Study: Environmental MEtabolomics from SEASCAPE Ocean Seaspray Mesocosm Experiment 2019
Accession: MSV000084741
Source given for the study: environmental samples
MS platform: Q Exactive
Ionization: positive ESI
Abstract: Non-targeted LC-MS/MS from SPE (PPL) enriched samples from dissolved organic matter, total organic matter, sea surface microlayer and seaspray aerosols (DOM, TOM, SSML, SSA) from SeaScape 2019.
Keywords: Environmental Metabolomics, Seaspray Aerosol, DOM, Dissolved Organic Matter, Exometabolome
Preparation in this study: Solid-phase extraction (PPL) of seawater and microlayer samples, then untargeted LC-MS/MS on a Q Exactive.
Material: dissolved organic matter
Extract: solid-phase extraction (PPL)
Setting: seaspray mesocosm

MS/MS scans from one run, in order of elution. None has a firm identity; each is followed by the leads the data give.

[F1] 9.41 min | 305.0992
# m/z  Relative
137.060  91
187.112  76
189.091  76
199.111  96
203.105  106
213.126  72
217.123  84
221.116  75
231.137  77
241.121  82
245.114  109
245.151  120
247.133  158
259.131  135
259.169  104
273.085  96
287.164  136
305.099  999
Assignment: Ion formula probably C14H18NaO6+. A better scan would help confirm this.

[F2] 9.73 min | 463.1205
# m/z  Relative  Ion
93.069  13  C7H9+
109.064  13  C7H9O+
110.096  18
119.085  12  C9H11+
129.052  14  C4H10NaO3+
147.079  12  C10H11O+
149.059  13  C9H9O2+
157.100  13  C12H13+
193.048  13
227.053  73  C8H12NaO6+
277.069  35
297.093  25  C12H18NaO7+
335.161  12
375.067  79  C16H16NaO9+ loss of C4H8O2
445.184  18
463.120  999  precursor
Assignment: C20H24NaO11+; most likely C20H24O11 as [M+Na]+. No structure assigned.

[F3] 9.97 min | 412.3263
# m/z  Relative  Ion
53.032  34
57.033  40  C3H5O+
59.049  999  C3H7O+
81.069  63  C6H9+
97.064  39
100.111  35
115.075  56  C6H11O2+
117.091  908  C6H13O2+
121.101  36
129.991  37
149.023  900
161.094  35
175.131  98
331.154  38
394.124  58
394.170  36
394.296  35
395.229  35
Assignment: C20H46NO7+; most likely C20H42O7 as [M+NH4]+. No structure assigned. Likely class: Organooxygen compounds.
Structure candidates for C20H42O7 [M+NH4]+, most likely first: CCOC(C)COC(C)COC(C)COC(C)COC(C)COC(C)CO: 0.30; CCOCC(C)OCC(C)OCC(C)OCC(C)OCC(C)OCC(C)O: 0.30; none of these: 0.40

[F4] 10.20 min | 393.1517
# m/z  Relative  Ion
69.070  48  C5H9+
111.117  27  C8H15+
119.016  42
135.080  16  C9H11O+
139.073  16  C6H12NaO2+
149.023  84  C8H5O3+
151.075  11
189.054  42  C11H9O3+
193.049  200  C10H9O4+
194.053  18
203.107  11  C13H15O2+
227.083  12
233.080  18  C13H13O4+
259.170  17
277.068  276  C12H14NaO6+
278.072  25
375.178  10
393.152  999  precursor
Assignment: Ion formula probably C18H26NaO8+.

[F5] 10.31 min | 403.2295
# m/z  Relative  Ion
331.209  999  C15H32NaO6+ loss of C3H4O2
332.212  46
403.230  719  precursor
Assignment: C18H36NaO8+; most likely C18H36O8 as [M+Na]+. No structure assigned.
Structure candidates for C18H36O8 [M+Na]+, most likely first: CC(O)COC(C)COC(C)COC(C)COC(C)COCCC(=O)O: 0.30; CCC(C)COCCOCCOCCOCCOCCOCCC(=O)O: 0.12; CC(O)COC(C)COC(C)COC(C)COC(C)COC(C)C(=O)O (in silico): 0.03; none of these: 0.55

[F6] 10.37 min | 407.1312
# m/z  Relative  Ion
111.043  36  C6H7O2+
117.054  48  C5H9O3+
135.080  36  C9H11O+
143.117  81
145.101  41  C11H13+
151.075  41  C9H11O2+
161.096  41  C11H13O+
173.096  51  C12H13O+
187.111  38  C13H15O+
227.105  37
241.122  39  C16H17O2+
291.047  214  C12H12NaO7+
335.110  128  C15H20NaO7+ loss of C3H4O2
345.167  38
349.088  179  C15H18NaO8+ loss of C3H6O
349.125  547  C16H22NaO7+ loss of C2H2O2
372.006  95
407.130  999  precursor
Assignment: Ion formula probably C18H24NaO9+. A better scan would help confirm this.

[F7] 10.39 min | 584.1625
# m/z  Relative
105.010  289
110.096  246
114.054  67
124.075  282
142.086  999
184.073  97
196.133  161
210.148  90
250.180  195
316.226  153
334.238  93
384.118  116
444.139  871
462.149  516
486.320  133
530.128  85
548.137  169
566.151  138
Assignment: Losses from the precursor: H2O to 566.151. Fragments with one fitting formula: 142.086 C7H12NO2+, 124.075 C7H10NO+, 114.054 C5H8NO2+, 110.096 C7H12N+.

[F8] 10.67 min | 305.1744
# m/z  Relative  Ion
151.075  416  C9H11O2+
185.131  433  C14H17+
189.090  416  C12H13O2+
191.106  659  C12H15O2+
199.112  555  C14H15O+
203.107  515  C13H15O2+
217.122  519  C14H17O2+ loss of C4H8O2
227.106  433  C15H15O2+ loss of C3H10O2
227.143  564  C16H19O+ loss of C2H6O3
231.100  683
231.137  488  C15H19O2+ loss of C3H6O2
241.158  472  C17H21O+ loss of CH2O2 + H2O
245.115  648
245.153  874  C16H21O2+ loss of C2H4O2
259.169  628  C17H23O2+ loss of CH2O2
269.153  550  C18H21O2+ loss of 2 H2O
287.165  999
305.178  516
Assignment: Composition C18H25O4+; not identified further.

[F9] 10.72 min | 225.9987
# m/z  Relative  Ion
179.994  999  C8H6NS2+ loss of CH2O2
198.004  67  C8H8NOS2+ loss of CO
207.988  739  C9H6NOS2+ loss of H2O
225.999  268  precursor
Assignment: [M+H]+ of C9H7NO2S2, probably 2-(1,3-benzothiazol-2-ylsulfanyl)acetic acid, O=C(O)CSc1nc2ccccc2s1. Likely class: Benzothiazoles.
Structure candidates for C9H7NO2S2 [M+H]+, most likely first: 2-(1,3-benzothiazol-2-ylsulfanyl)acetic acid, O=C(O)CSc1nc2ccccc2s1: 0.79; none of these: 0.21

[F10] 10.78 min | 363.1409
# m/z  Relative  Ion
109.064  56  C7H9O+
123.080  54  C8H11O+
135.080  57  C9H11O+
145.101  59  C11H13+
211.111  54  C15H15O+
215.105  60  C14H15O2+
239.142  57
243.137  67  C16H19O2+
257.152  87
271.131  59  C15H20NaO3+ loss of C2H4O4
271.169  60
285.147  83
299.163  104
303.156  71
317.173  103
327.156  75
345.167  124
363.140  999  precursor
Assignment: Ion formula probably C17H24NaO7+. A better scan would help confirm this.

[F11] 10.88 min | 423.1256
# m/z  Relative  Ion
123.080  56  C8H11O+
131.085  58  C10H11+
149.022  76  C8H5O3+
161.095  56  C11H13O+
166.005  110
193.050  196  C10H9O4+
199.111  69  C14H15O+
225.128  64  C16H17O+
281.103  56
296.034  70
325.126  92
331.003  75
332.011  264
333.096  224  C17H17O7+ loss of CH7NaO3
341.177  52
365.121  564  C16H22NaO8+ loss of C2H2O2
391.099  999  C17H20NaO9+ loss of CH4O
423.122  491  precursor
Assignment: C18H24NaO10+; most likely C18H24O10 as [M+Na]+. No structure assigned.

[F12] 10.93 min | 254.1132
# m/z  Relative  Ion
180.040  222  C7H6N3O3+ loss of C4H10O
208.071  999  C9H10N3O3+ loss of C2H6O
226.082  29
254.116  49
Assignment: C11H16N3O4+; most likely C11H15N3O4 as [M+H]+. No structure assigned.
Structure candidates for C11H15N3O4 [M+H]+, most likely first: diethyl 2-[(1H-pyrazol-5-ylamino)methylidene]propanedioate, CCOC(=O)C(=CNc1ccn[nH]1)C(=O)OCC: 0.06; diethyl 2,6-diaminopyridine-3,5-dicarboxylate, CCOC(=O)c1cc(C(=O)OCC)c(N)nc1N: 0.05; none of these: 0.89

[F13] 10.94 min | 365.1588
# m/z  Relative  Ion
69.070  121  C5H9+
87.080  39
149.096  21
193.013  999  C9H5O5+
211.024  62  C9H7O6+
243.066  25
245.117  23
279.087  178  C14H15O6+ loss of C5H10O
347.188  23
365.158  114  precursor
Assignment: Ion formula probably C19H25O7+.

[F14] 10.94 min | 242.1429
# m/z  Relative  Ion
186.081  999  C6H12N5S+ loss of C4H8
242.142  348  precursor
Assignment: [M+H]+ of C10H19N5S, probably Terbutryn, CCNc1nc(NC(C)(C)C)nc(SC)n1. Likely class: Triazines. A better scan would help confirm this.
Structure candidates for C10H19N5S [M+H]+, most likely first: Terbutryn, CCNc1nc(NC(C)(C)C)nc(SC)n1: 0.86; none of these: 0.14

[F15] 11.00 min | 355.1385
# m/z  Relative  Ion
103.039  124  C4H7O3+
149.023  999  C8H5O3+
149.095  33
167.033  133  C8H7O4+
189.090  33
189.126  35
193.049  444  C10H9O4+
211.021  72
217.085  52  C13H13O3+
249.074  35
253.107  692  C13H17O5+
255.087  33
267.138  33
269.065  477  C12H13O7+ loss of C5H10O
279.121  46
293.100  56  C15H17O6+ loss of C2H6O2
295.132  36
337.181  47
Assignment: C17H23O8+; most likely C17H22O8 as [M+H]+. No structure assigned. Likely class: Benzene and substituted derivatives.

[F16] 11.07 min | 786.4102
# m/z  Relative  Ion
87.044  320  C4H7O2+
89.059  190  C4H9O2+
113.059  118  C6H9O2+
131.070  26
133.085  102  C6H13O3+
149.023  170  C8H5O3+
193.049  999  C10H9O4+
Assignment: Ion formula probably C35H64NO18+.

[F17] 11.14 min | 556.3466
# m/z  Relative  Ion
95.085  161  C7H11+
107.085  170  C8H11+
109.064  114  C7H9O+
109.100  110  C8H13+
121.101  158  C9H13+
147.079  109  C10H11O+
155.070  142  C8H11O3+
162.075  140  C6H12NO4+
165.091  188  C10H13O2+
166.122  999  C10H16NO+
212.128  203  C11H18NO3+
230.139  380  C11H20NO4+
244.154  162  C12H22NO4+
318.155  144
464.335  205  C27H46NO5+ loss of C2H4O4
520.323  121
538.343  526
556.352  167  precursor
Assignment: Composition C29H50NO9+; not identified further. A better scan would help confirm this.

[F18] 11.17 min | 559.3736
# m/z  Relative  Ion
129.091  12
499.315  16
517.331  12
523.352  56  C32H47N2O4+ loss of 2 H2O
524.356  14
541.364  566  C32H49N2O5+ loss of H2O
542.367  183
559.374  999  precursor
Assignment: Ion formula probably C32H51N2O6+.
Structure candidates for C32H50N2O6 [M+H]+, most likely first: CC1CC(C)CC(C)C(O)C(C#N)=CC=CCC(C2CCCC2C(=O)N2CCOCC2)OC(=O)CC(O)C(C)C1: 0.12; CC1(C)CC(C(CC(=O)O)NC(=O)CON=C2C=C3CCC4C(CCC5(C)C4CCC5(C)O)C3(C)CC2)CCO1: 0.04; none of these: 0.84

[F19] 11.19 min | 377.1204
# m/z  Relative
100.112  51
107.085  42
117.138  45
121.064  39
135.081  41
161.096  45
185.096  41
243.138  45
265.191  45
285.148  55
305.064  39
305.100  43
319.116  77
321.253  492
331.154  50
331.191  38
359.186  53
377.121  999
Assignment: Composition C17H22NaO8+; not identified further. A better scan would help confirm this.

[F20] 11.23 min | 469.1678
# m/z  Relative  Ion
139.000  122  C4H4NaO4+
139.073  34
149.023  53  C8H5O3+
157.083  159  C6H14NaO3+
186.113  40
193.050  130  C10H9O4+
237.073  105  C10H14NaO5+
255.084  999  C10H16NaO6+
295.117  38
325.037  91
332.011  99
334.008  60
353.084  470  C14H18NaO9+
353.156  290  C16H26NaO7+
372.006  54
374.002  104
408.973  38
469.167  409  precursor
Assignment: Ion formula probably C20H30NaO11+.

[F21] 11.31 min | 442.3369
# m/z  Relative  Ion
57.034  54  C3H5O+
59.049  999  C3H7O+
99.081  55  C6H11O+
115.075  70  C6H11O2+
117.055  152  C5H9O3+
117.091  713  C6H13O2+
130.856  36
131.070  97  C6H11O3+
175.133  74  C9H19O3+
262.713  48
285.096  54
317.122  73
Assignment: [M+NH4]+ of C21H44O8, probably PPG (7), CC(O)COC(C)COC(C)COC(C)COC(C)COC(C)COC(C)CO. Likely class: Organooxygen compounds.
Structure candidates for C21H44O8 [M+NH4]+, most likely first: PPG (7), CC(O)COC(C)COC(C)COC(C)COC(C)COC(C)COC(C)CO: 0.83; CC(O)COCC(C)OCC(C)OCC(C)OCC(C)OCC(C)OCC(C)O: 0.03; none of these: 0.14

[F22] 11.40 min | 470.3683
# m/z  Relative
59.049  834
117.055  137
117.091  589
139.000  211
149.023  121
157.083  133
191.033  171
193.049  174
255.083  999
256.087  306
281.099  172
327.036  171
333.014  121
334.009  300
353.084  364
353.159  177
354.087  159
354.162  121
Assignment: C23H52NO8+; most likely C23H48O8 as [M+NH4]+. No structure assigned. Some main peaks are unassigned, so the spectrum may be mixed.

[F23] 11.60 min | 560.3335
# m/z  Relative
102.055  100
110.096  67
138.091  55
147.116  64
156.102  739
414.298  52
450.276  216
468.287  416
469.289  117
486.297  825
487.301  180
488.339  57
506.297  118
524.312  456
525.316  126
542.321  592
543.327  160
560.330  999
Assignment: Losses from the precursor: 2 H2O to 524.312. Fragments with one fitting formula: 156.102 C8H14NO2+, 147.116 C11H15+, 138.091 C8H12NO+, 110.096 C7H12N+, 102.055 C4H8NO2+.

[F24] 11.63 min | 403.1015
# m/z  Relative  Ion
107.085  360  C8H11+
133.101  407  C10H13+
135.080  529  C9H11O+
145.101  539  C11H13+
149.023  999  C8H5O3+
161.096  359  C11H13O+
193.049  844  C10H9O4+
200.071  656
201.126  342
203.105  368  C13H15O2+
221.134  391
325.143  358
325.179  493
331.208  558
339.159  367
385.163  510
385.202  490
403.100  475  precursor
Assignment: Ion formula probably C20H19O9+.
Structure candidates for C20H18O9 [M+H]+, most likely first: O=C(O)c1ccc(C(=O)OCCOC(=O)c2ccc(C(=O)OCCO)cc2)cc1: 0.14; O=C(O)c1ccccc1C(=O)OCCOCCOC(=O)c1ccccc1C(=O)O: 0.09; none of these: 0.77

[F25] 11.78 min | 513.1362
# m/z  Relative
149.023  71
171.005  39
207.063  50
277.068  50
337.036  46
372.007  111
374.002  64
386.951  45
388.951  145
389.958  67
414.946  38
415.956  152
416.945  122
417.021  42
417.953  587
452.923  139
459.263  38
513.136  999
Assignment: Ion formula probably C24H26NaO11+. Some main peaks are unassigned, so the spectrum may be mixed.
